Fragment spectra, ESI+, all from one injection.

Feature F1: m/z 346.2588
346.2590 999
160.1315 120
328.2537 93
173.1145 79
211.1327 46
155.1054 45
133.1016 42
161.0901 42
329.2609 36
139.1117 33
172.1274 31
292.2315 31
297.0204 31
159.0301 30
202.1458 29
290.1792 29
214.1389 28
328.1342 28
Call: Best ion formula, uncertain: C18H36NO5+. This scan alone may not settle the call. Retention time: 3.6 min.

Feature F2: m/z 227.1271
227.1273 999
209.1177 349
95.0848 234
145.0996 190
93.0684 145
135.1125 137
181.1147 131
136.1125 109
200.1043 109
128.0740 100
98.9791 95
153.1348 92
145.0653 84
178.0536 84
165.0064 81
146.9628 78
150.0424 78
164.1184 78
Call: Best ion formula, uncertain: C12H19O4+. Retention time: 3.7 min.

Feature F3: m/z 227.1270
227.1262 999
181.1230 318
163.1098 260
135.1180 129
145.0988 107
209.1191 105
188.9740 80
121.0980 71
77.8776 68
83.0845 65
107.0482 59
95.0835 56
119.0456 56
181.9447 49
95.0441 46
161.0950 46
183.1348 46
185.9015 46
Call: C12H19O4+; most likely C12H18O4 as [M+H]+. No structure assigned. Retention time: 3.7 min.

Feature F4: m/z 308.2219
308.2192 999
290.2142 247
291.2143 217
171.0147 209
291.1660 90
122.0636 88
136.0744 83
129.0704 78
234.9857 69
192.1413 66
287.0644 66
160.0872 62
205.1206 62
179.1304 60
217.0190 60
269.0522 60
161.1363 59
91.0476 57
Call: Best ion formula, uncertain: C18H30NO3+. Retention time: 3.8 min.

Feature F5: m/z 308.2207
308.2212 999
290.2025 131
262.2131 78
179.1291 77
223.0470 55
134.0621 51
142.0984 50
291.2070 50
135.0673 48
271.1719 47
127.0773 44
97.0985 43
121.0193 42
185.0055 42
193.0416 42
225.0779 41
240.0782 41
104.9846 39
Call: Best ion formula, uncertain: C18H30NO3+. This scan alone may not settle the call. Retention time: 3.8 min.

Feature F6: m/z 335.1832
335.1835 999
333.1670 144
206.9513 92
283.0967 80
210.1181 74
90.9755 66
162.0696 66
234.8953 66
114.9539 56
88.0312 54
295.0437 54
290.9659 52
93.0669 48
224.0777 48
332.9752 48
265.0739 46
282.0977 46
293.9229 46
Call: Best ion formula, uncertain: C19H27O5+. This scan alone may not settle the call. Retention time: 3.8 min.

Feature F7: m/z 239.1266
163.0755 999 C10H11O2+ (C3H8O2 lost)
105.0325 384 C7H5O+
164.0739 160
123.0757 101
203.1735 51
107.0859 50 C8H11+
232.9908 48
96.0517 46
204.0741 46
97.0637 44 C6H9O+
234.9805 43
93.0630 41
106.0343 41
Call: C13H19O4+; most likely C13H18O4 as [M+H]+. No structure assigned. Likely class: Benzene and substituted derivatives. This scan alone may not settle the call. Retention time: 4.0 min.
Possible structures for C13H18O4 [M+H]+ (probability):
- 1-(2-hydroxypropoxy)propan-2-yl benzoate, CC(O)COCC(C)OC(=O)c1ccccc1 0.30
- 3-(3-hydroxypropoxy)propyl benzoate, O=C(OCCCOCCCO)c1ccccc1 0.11
- 2-(2-hydroxypropoxy)propyl benzoate, CC(O)COC(C)COC(=O)c1ccccc1 0.05
- 1-(1-hydroxypropan-2-yloxy)propan-2-yl benzoate, CC(CO)OCC(C)OC(=O)c1ccccc1 0.05
- 2-(1-hydroxypropan-2-yloxy)propyl benzoate, CC(CO)OC(C)COC(=O)c1ccccc1 0.03
- other 0.46

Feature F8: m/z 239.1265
163.0743 999 C10H11O2+ (C3H8O2 lost)
105.0320 338
164.0789 112
Call: C13H19O4+; most likely C13H18O4 as [M+H]+. No structure assigned. This scan alone may not settle the call. Retention time: 4.0 min.
Possible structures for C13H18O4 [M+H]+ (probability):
- 1-(2-hydroxypropoxy)propan-2-yl benzoate, CC(O)COCC(C)OC(=O)c1ccccc1 0.14
- 1-(1-hydroxypropan-2-yloxy)propan-2-yl benzoate, CC(CO)OCC(C)OC(=O)c1ccccc1 0.07
- 2-(2-hydroxypropoxy)propyl benzoate, CC(O)COC(C)COC(=O)c1ccccc1 0.06
- 3-(3-hydroxypropoxy)propyl benzoate, O=C(OCCCOCCCO)c1ccccc1 0.04
- 2-(1-hydroxypropan-2-yloxy)propyl benzoate, CC(CO)OC(C)COC(=O)c1ccccc1 0.03
- other 0.66

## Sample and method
Organism or sample type: Homo sapiens
MS platform: maXis
Preparation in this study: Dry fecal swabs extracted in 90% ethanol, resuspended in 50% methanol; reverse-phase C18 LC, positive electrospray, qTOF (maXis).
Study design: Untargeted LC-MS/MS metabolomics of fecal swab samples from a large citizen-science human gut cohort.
Material: feces
Extract: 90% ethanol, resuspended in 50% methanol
Project: AmericanGut3K dataset
Repository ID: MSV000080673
